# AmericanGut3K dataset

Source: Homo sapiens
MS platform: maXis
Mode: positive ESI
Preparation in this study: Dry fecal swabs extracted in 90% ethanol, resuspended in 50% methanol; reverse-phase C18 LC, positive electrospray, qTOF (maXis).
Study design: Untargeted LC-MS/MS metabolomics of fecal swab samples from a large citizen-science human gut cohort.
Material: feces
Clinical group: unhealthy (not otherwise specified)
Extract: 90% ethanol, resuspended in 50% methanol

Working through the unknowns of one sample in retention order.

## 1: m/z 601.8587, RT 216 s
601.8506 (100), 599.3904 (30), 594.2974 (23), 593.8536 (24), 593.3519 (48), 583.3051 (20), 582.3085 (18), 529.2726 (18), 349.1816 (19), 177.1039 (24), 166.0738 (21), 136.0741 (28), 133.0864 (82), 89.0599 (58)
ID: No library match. No confident formula. Low-mass fragments fit 133.0864 C6H13O3+, 89.0599 C4H9O2+. Often a marker: 133.0864 (polyethylene glycol unit), 89.0599 (polyethylene glycol unit); isomers are possible.

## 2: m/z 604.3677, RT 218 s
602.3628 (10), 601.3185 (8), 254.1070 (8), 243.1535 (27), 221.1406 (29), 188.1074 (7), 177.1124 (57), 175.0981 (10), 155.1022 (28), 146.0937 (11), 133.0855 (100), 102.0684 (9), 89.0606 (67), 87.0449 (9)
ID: Tentative composition C30H54NO11+. A better scan would help confirm this.
Annotated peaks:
- 221.1406 = C13H19NO2+•
- 188.1074 = C12H14NO+
- 177.1124 = C8H17O4+
- 175.0981 = C11H13NO+•
- 133.0855 = C6H13O3+
- 89.0606 = C4H9O2+
- 87.0449 = C4H7O2+

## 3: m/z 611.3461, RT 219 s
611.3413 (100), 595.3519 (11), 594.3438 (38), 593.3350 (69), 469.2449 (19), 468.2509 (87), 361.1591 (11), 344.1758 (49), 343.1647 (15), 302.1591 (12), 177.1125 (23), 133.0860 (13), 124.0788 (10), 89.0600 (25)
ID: Tentative composition C33H47N4O7+. A better scan would help confirm this.
Annotated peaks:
- 611.3413 = C33H47N4O7+ precursor
- 594.3438 = C33H46N4O6+•
- 593.3350 = C33H45N4O6+
- 344.1758 = C22H22N3O+
- 343.1647 = C19H23N2O4+
- 302.1591 = C14H24NO6+

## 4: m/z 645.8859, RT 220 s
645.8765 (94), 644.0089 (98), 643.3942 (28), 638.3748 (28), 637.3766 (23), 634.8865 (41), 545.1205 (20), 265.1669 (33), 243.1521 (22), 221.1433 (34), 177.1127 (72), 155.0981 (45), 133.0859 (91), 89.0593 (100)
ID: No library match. No confident formula. Low-mass fragments fit 133.0859 C6H13O3+, 89.0593 C4H9O2+. Often a marker: 133.0859 (polyethylene glycol unit), 89.0593 (polyethylene glycol unit); isomers are possible.

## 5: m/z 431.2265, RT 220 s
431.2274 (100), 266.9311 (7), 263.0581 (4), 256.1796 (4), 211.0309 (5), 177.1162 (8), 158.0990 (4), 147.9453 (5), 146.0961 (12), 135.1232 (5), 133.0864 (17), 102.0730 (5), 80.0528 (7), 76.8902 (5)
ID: Tentative composition C19H36NaO9+. Another ion of the same compound would help confirm this.

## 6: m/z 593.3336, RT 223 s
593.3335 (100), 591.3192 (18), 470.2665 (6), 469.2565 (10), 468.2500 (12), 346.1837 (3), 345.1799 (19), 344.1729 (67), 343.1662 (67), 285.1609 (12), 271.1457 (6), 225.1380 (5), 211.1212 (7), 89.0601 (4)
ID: C33H45N4O6+; most likely C33H44N4O6 as [M+H]+. No structure assigned. Class: Tetrapyrroles and derivatives.
Ranked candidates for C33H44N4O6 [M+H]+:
- CCC1=C(C)C(=O)NC1CC1=NC(=Cc2[nH]c(CC3NC(=O)C(CC)C3C)c(C)c2CCC(=O)O)C(CCC(=O)O)=C1C (in silico): 0.12
- CCC=C(C)C(Cc1[nH]c(C=C2N=C(CC3NC(=O)C(C)=C3CC)C(C)=C2CCC(=O)O)c(CCC(=O)O)c1C)NC=O: 0.04
- none of these: 0.84
Annotated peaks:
- 593.3335 = C33H45N4O6+ precursor
- 469.2565 = C28H37O6+
- 345.1799 = C19H25N2O4+
- 343.1662 = C19H23N2O4+
- 285.1609 = C17H21N2O2+
- 225.1380 = C15H17N2+
- 211.1212 = C14H15N2+

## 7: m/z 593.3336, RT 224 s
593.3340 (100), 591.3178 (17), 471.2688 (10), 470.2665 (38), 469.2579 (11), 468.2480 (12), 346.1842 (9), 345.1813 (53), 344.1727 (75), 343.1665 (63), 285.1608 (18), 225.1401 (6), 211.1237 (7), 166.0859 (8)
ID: C33H45N4O6+; most likely C33H44N4O6 as [M+H]+. No structure assigned. Class: Tetrapyrroles and derivatives.
Ranked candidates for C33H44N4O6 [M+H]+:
- CCC1=C(C)C(=O)NC1CC1=NC(=Cc2[nH]c(CC3NC(=O)C(CC)C3C)c(C)c2CCC(=O)O)C(CCC(=O)O)=C1C (in silico): 0.12
- CCC=C(C)C(Cc1[nH]c(C=C2N=C(CC3NC(=O)C(C)=C3CC)C(C)=C2CCC(=O)O)c(CCC(=O)O)c1C)NC=O: 0.04
- none of these: 0.84
Annotated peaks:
- 593.3340 = C33H45N4O6+ precursor
- 469.2579 = C28H37O6+
- 468.2480 = C26H34N3O5+
- 345.1813 = C19H25N2O4+
- 344.1727 = C19H24N2O4+•
- 285.1608 = C17H21N2O2+
- 211.1237 = C14H15N2+
- 166.0859 = C9H12NO2+

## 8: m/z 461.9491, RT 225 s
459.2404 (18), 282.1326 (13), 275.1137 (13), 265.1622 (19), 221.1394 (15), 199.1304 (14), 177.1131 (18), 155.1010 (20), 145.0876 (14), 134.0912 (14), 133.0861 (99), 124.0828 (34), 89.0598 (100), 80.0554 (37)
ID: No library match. No confident formula. Low-mass fragments fit 133.0861 C6H13O3+, 89.0598 C4H9O2+. Often a marker: 133.0861 (polyethylene glycol unit), 89.0598 (polyethylene glycol unit); isomers are possible.

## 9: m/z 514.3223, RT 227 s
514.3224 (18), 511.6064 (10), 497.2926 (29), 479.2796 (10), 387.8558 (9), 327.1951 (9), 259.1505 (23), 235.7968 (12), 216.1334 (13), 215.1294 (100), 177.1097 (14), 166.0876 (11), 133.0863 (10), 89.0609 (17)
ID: Tentative composition C23H48NO11+. A better scan would help confirm this.
Annotated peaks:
- 514.3224 = C23H48NO11+ precursor
- 497.2926 = C23H45O11+
- 215.1294 = C14H17NO+•
- 133.0863 = C6H13O3+

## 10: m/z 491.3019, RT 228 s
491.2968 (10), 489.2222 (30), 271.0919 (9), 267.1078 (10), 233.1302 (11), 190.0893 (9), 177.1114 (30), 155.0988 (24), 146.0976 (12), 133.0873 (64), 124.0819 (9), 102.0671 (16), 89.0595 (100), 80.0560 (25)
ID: Tentative composition C28H43O7+. A better scan would help confirm this.

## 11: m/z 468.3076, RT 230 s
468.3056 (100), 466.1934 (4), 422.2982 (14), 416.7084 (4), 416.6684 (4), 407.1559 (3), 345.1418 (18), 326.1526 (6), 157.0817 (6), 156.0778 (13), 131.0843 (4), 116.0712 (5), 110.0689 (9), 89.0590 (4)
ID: Tentative composition C27H43NNaO4+. Another ion of the same compound would help confirm this.

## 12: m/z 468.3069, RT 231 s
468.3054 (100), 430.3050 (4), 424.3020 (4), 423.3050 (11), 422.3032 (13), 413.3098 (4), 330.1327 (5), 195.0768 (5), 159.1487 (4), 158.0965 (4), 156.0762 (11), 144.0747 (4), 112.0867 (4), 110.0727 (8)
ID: Tentative composition C27H43NNaO4+. Another ion of the same compound would help confirm this.

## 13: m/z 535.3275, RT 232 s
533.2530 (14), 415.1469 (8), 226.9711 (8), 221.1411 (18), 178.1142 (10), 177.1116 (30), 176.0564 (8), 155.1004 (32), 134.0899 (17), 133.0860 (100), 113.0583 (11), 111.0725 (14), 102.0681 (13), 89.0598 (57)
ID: Tentative composition C30H47O8+.

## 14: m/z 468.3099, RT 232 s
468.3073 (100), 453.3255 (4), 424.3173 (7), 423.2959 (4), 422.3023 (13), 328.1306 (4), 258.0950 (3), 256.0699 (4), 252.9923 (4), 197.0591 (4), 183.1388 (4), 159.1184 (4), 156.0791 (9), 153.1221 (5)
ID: Tentative composition C27H43NNaO4+. Another ion of the same compound would help confirm this.

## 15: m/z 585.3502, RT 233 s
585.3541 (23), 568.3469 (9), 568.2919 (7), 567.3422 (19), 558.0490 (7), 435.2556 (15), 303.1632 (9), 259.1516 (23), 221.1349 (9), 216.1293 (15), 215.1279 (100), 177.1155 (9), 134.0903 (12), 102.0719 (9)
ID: C27H53O13+; most likely C27H52O13 as [M+H]+. No structure assigned. A better scan would help confirm this.
Ranked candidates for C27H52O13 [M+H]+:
- C#CCOCCOCCOCCOCCOCCOCCOCCOCCOCCOCCOCCOCCO: 0.35
- none of these: 0.65
Annotated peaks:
- 435.2556 = C21H39O9+
- 215.1279 = C11H19O4+

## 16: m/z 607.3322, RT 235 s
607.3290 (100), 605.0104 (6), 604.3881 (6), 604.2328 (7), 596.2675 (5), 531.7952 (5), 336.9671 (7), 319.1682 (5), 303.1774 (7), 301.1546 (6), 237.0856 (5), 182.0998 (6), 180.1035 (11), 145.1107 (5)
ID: Tentative composition C29H51O13+. A better scan would help confirm this.

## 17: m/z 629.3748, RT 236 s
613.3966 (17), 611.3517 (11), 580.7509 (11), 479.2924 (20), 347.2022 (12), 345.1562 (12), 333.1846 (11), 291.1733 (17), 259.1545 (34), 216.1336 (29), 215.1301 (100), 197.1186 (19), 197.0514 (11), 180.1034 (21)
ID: Tentative composition C29H57O14+. A better scan would help confirm this. Some main peaks are unassigned, so the spectrum may be mixed.

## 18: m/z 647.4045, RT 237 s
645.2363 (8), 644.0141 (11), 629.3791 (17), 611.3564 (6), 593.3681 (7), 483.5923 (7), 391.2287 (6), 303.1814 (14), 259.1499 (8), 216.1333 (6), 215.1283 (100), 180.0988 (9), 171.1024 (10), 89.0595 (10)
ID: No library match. No confident formula. Low-mass fragments fit 89.0595 C4H9O2+.

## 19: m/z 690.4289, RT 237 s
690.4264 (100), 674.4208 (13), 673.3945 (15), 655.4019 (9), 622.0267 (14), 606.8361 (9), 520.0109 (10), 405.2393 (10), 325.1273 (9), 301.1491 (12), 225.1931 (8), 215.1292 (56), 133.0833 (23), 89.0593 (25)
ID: Composition C31H64NO15+; not identified further. A better scan would help confirm this.

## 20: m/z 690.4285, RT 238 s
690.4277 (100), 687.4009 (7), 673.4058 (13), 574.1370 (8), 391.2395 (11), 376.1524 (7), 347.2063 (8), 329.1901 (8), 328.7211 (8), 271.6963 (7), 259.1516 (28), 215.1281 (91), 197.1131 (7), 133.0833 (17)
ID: C31H64NO15+; most likely C31H60O15 as [M+NH4]+. No structure assigned. A better scan would help confirm this.
Ranked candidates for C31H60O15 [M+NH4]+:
- O=C(O)CCCCCCCC(=O)OCCOCCOCCOCCOCCOCCOCCOCCOCCOCCOCCO (in silico): 0.16
- none of these: 0.84
Annotated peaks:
- 690.4277 = C31H64NO15+ precursor
- 347.2063 = C17H31O7+
- 329.1901 = C24H25O+
- 215.1281 = C11H19O4+

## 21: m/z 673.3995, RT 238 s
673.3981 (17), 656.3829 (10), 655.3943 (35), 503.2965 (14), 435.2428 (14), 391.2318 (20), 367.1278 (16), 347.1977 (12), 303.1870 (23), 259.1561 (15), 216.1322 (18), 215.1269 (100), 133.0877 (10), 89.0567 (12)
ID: Tentative composition C31H61O15+. A better scan would help confirm this.

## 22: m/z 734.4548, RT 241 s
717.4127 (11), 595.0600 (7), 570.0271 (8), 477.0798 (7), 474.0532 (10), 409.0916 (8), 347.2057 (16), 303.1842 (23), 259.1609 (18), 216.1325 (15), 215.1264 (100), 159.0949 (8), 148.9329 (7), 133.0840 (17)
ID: Composition C33H68NO16+; not identified further. A better scan would help confirm this.
Annotated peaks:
- 347.2057 = C17H31O7+
- 303.1842 = C18H25NO3+•
- 215.1264 = C11H19O4+

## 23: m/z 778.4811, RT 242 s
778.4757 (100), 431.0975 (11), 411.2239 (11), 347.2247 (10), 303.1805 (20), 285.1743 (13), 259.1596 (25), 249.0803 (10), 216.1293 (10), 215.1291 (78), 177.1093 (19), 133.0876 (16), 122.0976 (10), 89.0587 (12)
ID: Composition C35H72NO17+; not identified further. A better scan would help confirm this.
Annotated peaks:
- 778.4757 = C35H72NO17+ precursor
- 347.2247 = C24H29NO+•
- 303.1805 = C15H27O6+
- 215.1291 = C14H17NO+•
- 89.0587 = C4H9O2+

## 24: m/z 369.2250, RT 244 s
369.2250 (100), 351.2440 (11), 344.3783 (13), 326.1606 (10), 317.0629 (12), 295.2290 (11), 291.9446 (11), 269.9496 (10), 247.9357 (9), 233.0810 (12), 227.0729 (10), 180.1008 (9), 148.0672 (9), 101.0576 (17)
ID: Tentative composition C18H34NaO6+. Another ion of the same compound would help confirm this.

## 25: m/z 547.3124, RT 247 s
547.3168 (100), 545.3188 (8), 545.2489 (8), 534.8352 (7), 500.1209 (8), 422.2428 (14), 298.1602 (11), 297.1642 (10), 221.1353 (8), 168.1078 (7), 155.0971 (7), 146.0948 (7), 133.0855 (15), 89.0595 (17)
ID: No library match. No confident formula. Low-mass fragments fit 89.0595 C4H9O2+. Often a marker: 89.0595 (polyethylene glycol unit); isomers are possible.

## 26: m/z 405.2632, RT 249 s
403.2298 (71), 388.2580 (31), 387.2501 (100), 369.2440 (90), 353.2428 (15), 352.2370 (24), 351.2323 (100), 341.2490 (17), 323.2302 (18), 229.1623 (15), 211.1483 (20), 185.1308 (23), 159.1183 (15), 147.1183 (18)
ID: C24H37O5+; most likely C24H36O5 as [M+H]+. No structure assigned. Class: Steroids and steroid derivatives.
Ranked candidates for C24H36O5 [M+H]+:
- 7beta-hydroxy-3,12-dioxo-5beta-cholan-24-oate, CC(CCC(=O)O)C1CCC2C3C(O)CC4CC(=O)CCC4(C)C3CC(=O)C12C: 0.19
- 3alpha-Hydroxy-1,7-dioxo-5beta-cholan-24-oic Acid, CC(CCC(=O)O)C1CCC2C3C(=O)CC4CC(O)CC(=O)C4(C)C3CCC12C: 0.05
- 6,7-diketolithocholic acid, CC(CCC(=O)O)C1CCC2C3C(=O)C(=O)C4CC(O)CCC4(C)C3CCC12C: 0.05
- 2beta,3beta-Dihydroxy-6-oxo-5alpha-chol-7-en-24-oic acid, CC(CCC(=O)O)C1CCC2C3=CC(=O)C4CC(O)C(O)CC4(C)C3CCC21C: 0.03
- none of these: 0.68
Annotated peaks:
- 388.2580 = C24H36O4+•
- 387.2501 = C24H35O4+
- 369.2440 = C24H33O3+
- 351.2323 = C24H31O2+
- 341.2490 = C23H33O2+
- 211.1483 = C16H19+

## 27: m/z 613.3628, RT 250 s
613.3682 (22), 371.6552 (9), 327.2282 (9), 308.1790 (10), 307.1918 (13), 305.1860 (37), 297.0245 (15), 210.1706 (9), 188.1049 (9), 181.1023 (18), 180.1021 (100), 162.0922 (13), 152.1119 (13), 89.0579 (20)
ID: Tentative composition C33H49N4O7+. A better scan would help confirm this.
Annotated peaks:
- 327.2282 = C17H31N2O4+
- 308.1790 = C12H26N3O6+
- 307.1918 = C19H23N4+
- 305.1860 = C17H25N2O3+
- 180.1021 = C10H14NO2+

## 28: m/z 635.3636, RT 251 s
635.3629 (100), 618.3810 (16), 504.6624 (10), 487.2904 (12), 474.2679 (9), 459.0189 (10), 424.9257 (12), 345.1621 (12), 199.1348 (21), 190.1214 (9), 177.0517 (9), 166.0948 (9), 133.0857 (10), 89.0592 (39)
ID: Tentative composition C29H56NaO13+. Another ion of the same compound would help confirm this.

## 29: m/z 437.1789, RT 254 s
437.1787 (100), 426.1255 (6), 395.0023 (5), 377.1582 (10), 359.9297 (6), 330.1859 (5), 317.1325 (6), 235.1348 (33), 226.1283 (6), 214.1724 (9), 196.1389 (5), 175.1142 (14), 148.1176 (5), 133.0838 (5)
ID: Composition C20H30NaO9+; not identified further. A better scan would help confirm this.
